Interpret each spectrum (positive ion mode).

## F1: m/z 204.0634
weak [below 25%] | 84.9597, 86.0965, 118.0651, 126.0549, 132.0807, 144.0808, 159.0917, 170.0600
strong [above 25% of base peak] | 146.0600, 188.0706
The ion is C9H11NNaO3+. This ion alone may not settle the call. Much of the strong signal is not assigned to this ion. RT = 67 s

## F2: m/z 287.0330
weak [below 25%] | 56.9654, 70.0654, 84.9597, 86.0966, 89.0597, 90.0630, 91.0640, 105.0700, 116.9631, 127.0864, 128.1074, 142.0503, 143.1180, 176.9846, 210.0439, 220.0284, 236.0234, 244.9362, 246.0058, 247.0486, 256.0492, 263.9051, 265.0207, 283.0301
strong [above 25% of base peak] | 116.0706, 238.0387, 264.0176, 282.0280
Low-mass fragments fit 142.0503 C6H8NO3+, 105.0700 C8H9+, 89.0597 C4H9O2+, 86.0966 C5H12N+, 70.0654 C4H8N+. RT = 93 s

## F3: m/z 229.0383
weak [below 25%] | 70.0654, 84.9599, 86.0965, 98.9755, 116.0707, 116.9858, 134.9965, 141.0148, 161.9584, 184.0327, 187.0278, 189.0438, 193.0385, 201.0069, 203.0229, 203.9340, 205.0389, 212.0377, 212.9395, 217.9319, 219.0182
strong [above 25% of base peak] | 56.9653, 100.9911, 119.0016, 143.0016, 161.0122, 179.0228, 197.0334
Reads as calcium adduct ion (CaC8H13O5+). RT = 95 s

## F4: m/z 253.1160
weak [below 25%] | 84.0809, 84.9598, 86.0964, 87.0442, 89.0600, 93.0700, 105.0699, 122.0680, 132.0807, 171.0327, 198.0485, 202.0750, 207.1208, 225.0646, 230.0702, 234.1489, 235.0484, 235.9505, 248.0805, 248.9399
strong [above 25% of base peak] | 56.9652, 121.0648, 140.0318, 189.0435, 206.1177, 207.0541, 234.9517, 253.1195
Low-mass fragments fit 93.0700 C7H9+, 89.0600 C4H9O2+, 87.0442 C4H7O2+, 86.0964 C5H12N+, 84.0809 C5H10N+. RT = 105 s

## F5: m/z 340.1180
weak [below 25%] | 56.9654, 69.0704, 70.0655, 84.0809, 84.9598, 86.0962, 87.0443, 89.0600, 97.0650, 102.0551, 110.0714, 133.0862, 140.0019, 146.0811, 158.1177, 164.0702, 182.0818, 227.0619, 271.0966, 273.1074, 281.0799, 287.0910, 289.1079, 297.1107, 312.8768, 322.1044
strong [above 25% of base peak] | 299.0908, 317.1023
Low-mass fragments fit 102.0551 C4H8NO2+, 89.0600 C4H9O2+, 70.0655 C4H8N+. RT = 110 s

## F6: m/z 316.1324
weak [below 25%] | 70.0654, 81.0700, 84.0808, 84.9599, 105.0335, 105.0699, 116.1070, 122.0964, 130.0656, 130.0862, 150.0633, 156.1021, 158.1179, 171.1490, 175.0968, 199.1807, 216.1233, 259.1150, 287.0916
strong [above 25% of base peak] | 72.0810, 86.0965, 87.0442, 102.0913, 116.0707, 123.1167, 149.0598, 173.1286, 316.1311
Formula candidates: C21H18NO2+ (76% of fragment height); C13H22N3O4S+ (90% of fragment height). Under C21H18NO2+: fragments: 149.0598 C9H9O2+, 130.0656 C9H8N+, 116.0707 C5H10NO2+, 105.0699 C8H9+, 105.0335 C7H5O+, 87.0442 C4H7O2+, 84.0808 C5H10N+, 81.0700 C6H9+, 70.0654 C4H8N+. RT = 110 s

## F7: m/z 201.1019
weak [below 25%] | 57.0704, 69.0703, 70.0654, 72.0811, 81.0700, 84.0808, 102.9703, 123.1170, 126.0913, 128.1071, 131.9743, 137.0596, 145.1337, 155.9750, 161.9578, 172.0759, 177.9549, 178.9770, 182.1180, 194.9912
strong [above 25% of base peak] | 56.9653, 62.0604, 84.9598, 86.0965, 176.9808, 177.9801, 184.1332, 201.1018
Low-mass fragments fit 123.1170 C9H15+, 86.0965 C5H12N+, 84.0808 C5H10N+, 81.0700 C6H9+, 72.0811 C4H10N+, 70.0654 C4H8N+, 69.0703 C5H9+, 62.0604 C2H8NO+, 57.0704 C4H9+. RT = 112 s

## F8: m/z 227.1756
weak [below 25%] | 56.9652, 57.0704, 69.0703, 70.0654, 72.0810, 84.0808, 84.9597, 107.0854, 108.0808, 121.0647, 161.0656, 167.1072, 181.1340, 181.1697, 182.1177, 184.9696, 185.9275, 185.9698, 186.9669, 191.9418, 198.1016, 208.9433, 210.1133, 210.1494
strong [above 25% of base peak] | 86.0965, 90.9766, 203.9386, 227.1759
Ion formula probably C12H23N2O2+. RT = 116 s

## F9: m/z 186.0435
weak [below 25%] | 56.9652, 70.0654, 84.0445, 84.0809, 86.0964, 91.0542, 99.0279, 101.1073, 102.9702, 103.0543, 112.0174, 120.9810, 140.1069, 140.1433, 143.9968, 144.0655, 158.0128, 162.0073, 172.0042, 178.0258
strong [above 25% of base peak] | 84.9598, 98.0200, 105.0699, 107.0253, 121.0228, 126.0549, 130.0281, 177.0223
Low-mass fragments fit 84.0445 C4H6NO+. RT = 140 s

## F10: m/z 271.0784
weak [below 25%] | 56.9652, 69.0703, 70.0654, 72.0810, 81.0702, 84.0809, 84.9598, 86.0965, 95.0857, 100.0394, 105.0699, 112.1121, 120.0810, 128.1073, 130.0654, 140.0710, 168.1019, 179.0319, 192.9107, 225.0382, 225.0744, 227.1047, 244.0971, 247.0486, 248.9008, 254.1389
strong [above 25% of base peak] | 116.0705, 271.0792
Low-mass fragments fit 120.0810 C8H10N+, 116.0705 C5H10NO2+, 105.0699 C8H9+, 100.0394 C4H6NO2+, 84.0809 C5H10N+, 81.0702 C6H9+, 70.0654 C4H8N+, 69.0703 C5H9+. RT = 155 s

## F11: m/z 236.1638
weak [below 25%] | 86.0965, 106.0732, 191.1622
strong [above 25% of base peak] | 105.0698 [C8H9+], 190.1589 [C13H20N+ (CH2O2 lost)], 236.1644 [precursor]
Tentatively 4-methyl-2-(2-phenylethylamino)pentanoic acid, CC(C)CC(NCCc1ccccc1)C(=O)O or a related isomer (C14H21NO2, [M+H]+). RT = 176 s.
Ranked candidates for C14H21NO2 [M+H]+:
4-methyl-2-(2-phenylethylamino)pentanoic acid, CC(C)CC(NCCc1ccccc1)C(=O)O (0.37)
other (0.63)

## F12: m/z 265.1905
weak [below 25%] | 55.0547 [C4H7+], 56.9652, 69.0702 [C5H9+], 70.0654 [C4H8N+], 72.0810 [C4H10N+], 73.0286 [C3H5O2+], 84.0809 [C5H10N+], 86.0966 [C5H12N+], 89.0598, 91.0543 [C7H7+], 105.0701 [C8H9+], 107.0491 [C7H7O+], 120.0443 [C7H6NO+], 120.0808 [C8H10N+], 138.1276 [C9H16N+], 148.1120 [C10H14N+], 150.1154, 151.1231 [C9H15N2+], 182.0496, 194.0497, 199.0633, 206.1543 [C13H20NO+ (C2H5NO lost)], 217.0748, 220.0978, 231.0711, 243.0546, 248.0961
strong [above 25% of base peak] | 265.1908 [precursor]
Ion formula probably C15H25N2O2+. A better scan would help confirm this. RT = 180 s

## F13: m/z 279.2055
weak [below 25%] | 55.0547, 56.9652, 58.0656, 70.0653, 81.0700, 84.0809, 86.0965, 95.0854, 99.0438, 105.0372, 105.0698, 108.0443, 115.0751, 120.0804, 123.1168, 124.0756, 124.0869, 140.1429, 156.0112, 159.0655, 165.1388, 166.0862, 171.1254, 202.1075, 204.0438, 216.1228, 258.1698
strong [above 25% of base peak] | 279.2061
Low-mass fragments fit 165.1388 C10H17N2+, 140.1429 C9H18N+, 123.1168 C9H15+, 120.0804 C8H10N+, 105.0698 C8H9+, 95.0854 C7H11+, 86.0965 C5H12N+, 84.0809 C5H10N+, 81.0700 C6H9+, 70.0653 C4H8N+, 58.0656 C3H8N+, 55.0547 C4H7+. RT = 199 s

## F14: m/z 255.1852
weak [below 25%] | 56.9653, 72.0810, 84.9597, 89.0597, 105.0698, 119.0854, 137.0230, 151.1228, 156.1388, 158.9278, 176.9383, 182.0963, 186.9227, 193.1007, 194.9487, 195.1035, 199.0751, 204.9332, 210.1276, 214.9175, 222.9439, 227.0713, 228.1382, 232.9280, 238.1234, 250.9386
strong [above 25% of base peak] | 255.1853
Ion formula probably C17H23N2+. RT = 217 s

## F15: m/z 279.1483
weak [below 25%] | 91.0542, 106.0731, 117.0698, 130.0651 [C9H8N+ indolylmethyl (quinolinium)], 135.0997, 144.0809, 169.0758, 170.0839, 244.1120, 262.1418, 279.1491 [precursor]
strong [above 25% of base peak] | 105.0699 [C8H9+], 134.0963 [C9H12N+], 261.1383 [C18H17N2+ (H2O lost)]
Likely 1-(1H-indol-3-yl)-2-(2-phenylethylamino)ethanone, O=C(CNCCc1ccccc1)c1c[nH]c2ccccc12 (C18H18N2O, [M+H]+). RT = 232 s.
Ranked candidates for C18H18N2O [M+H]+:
1-(1H-indol-3-yl)-2-(2-phenylethylamino)ethanone, O=C(CNCCc1ccccc1)c1c[nH]c2ccccc12 (0.75)
other (0.25)

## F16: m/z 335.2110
weak [below 25%] | 55.0546 [C4H7+], 79.0543 [C6H7+], 81.0701 [C6H9+], 83.0855 [C6H11+], 86.0965 [C5H12N+], 91.0541 [C7H7+], 93.0698 [C7H9+], 95.0855 [C7H11+], 105.0699 [C8H9+], 109.1011 [C8H13+], 120.0807 [C8H10N+], 121.0647 [C8H9O+], 121.1011 [C9H13+], 126.0912 [C7H12NO+], 137.0958 [C9H13O+], 139.1119 [C9H15O+], 166.0862, 176.1067, 194.1179, 196.0975, 204.0479, 213.1476, 214.0323, 215.1544 [C14H19N2+], 216.1582, 240.0541, 294.9178
strong [above 25% of base peak] | 335.2114 [precursor]
C22H27N2O+; most likely C22H26N2O as [M+H]+. No structure assigned. RT = 244 s

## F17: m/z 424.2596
weak [below 25%] | 55.0547 [C4H7+], 59.0495 [C3H7O+], 67.0545 [C5H7+], 73.0286 [C3H5O2+], 81.0699 [C6H9+], 83.0857 [C6H11+], 84.0807 [C5H10N+], 86.0964 [C5H12N+], 89.0597, 95.0853 [C7H11+], 105.0698 [C8H9+], 108.0807 [C7H10N+], 126.0913 [C7H12NO+], 133.0854, 134.0971 [C9H12N+], 150.0914 [C9H12NO+], 166.0866 [C9H12NO2+], 169.1057, 180.1022 [C10H14NO2+], 194.1047 [C10H14N2O2+•], 195.1079, 199.1328 [C11H19O3+], 281.1648 [C18H21N2O+], 300.1779, 303.1701 [C17H23N2O3+]
strong [above 25% of base peak] | 168.1019 [C9H14NO2+], 299.1745 [C18H23N2O2+], 424.2595 [precursor]
Ion formula probably C25H34N3O3+. RT = 246 s

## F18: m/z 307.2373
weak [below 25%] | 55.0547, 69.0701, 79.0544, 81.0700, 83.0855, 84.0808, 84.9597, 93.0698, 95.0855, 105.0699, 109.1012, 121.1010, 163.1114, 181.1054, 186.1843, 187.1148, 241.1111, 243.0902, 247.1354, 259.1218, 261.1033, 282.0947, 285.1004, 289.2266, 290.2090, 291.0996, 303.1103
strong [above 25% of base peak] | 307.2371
The ion is C18H31N2O2+. RT = 251 s

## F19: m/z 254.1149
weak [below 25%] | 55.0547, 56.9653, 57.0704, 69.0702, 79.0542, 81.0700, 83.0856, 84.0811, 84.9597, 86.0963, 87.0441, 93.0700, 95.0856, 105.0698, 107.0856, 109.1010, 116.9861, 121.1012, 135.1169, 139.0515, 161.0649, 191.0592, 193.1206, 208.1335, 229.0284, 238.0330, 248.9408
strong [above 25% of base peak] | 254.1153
The ion is C14H17NNaO2+. This ion alone may not settle the call. RT = 252 s

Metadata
Organism or sample type: Homo sapiens
Mass spectrometer: Q Exactive
Study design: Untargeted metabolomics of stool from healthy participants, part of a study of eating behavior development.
Sample metadata: method: C18 RP-UHPLC, Q Exactive, positive mode; material: stool; clinical group: healthy; extract: ethanol-water (9:1)
Study: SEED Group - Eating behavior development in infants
Keywords: Metabolomics
